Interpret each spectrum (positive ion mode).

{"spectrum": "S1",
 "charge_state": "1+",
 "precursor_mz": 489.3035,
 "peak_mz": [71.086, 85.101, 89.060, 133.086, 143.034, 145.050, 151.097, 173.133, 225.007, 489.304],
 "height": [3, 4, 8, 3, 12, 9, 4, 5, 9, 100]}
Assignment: Fragments with one fitting formula: 173.133 C13H17+, 151.097 C6H15O4+, 145.050 C6H9O4+, 143.034 C6H7O4+, 89.060 C4H9O2+, 85.101 C6H13+, 71.086 C5H11+. Formula: undetermined. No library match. Observed at 5.6 min.

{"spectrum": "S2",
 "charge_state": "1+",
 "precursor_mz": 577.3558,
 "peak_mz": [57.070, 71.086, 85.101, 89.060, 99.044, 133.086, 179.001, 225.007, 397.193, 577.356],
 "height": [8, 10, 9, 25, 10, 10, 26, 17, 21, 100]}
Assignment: Ion C27H54NaO11+, likely [M+Na]+ of C27H54O11; structure open. Another ion of the same compound would help confirm this. Confidence 0.80. Observed at 5.6 min.
Fragment ions: 577.356: C27H54NaO11+ precursor; 99.044: C5H7O2+; 89.060: C4H9O2+; 85.101: C6H13+; 71.086: C5H11+; 57.070: C4H9+

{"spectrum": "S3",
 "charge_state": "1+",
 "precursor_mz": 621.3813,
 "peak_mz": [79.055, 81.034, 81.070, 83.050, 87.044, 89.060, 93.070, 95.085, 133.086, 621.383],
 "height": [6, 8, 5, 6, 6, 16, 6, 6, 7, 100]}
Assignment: Ion C29H58NaO12+, likely [M+Na]+ of C29H58O12; structure open. Another ion of the same compound would help confirm this. Confidence 0.74. Observed at 5.6 min.
Fragment ions: 621.383: C29H58NaO12+ precursor; 95.085: C7H11+; 93.070: C7H9+; 89.060: C4H9O2+; 87.044: C4H7O2+; 83.050: C5H7O+; 81.070: C6H9+; 81.034: C5H5O+; 79.055: C6H7+

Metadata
Sample origin: Homo sapiens
Instrument: Q Exactive
Study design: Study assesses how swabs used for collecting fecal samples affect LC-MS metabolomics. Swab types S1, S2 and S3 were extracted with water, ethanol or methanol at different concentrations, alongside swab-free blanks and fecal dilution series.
Run details: swab type: S1; extract: 50% methanol; material: feces; method: C18 RP-UHPLC Q Exactive positive
Dataset: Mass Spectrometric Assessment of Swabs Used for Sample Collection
Keywords: Swab, metabolomics, GNPS, feces
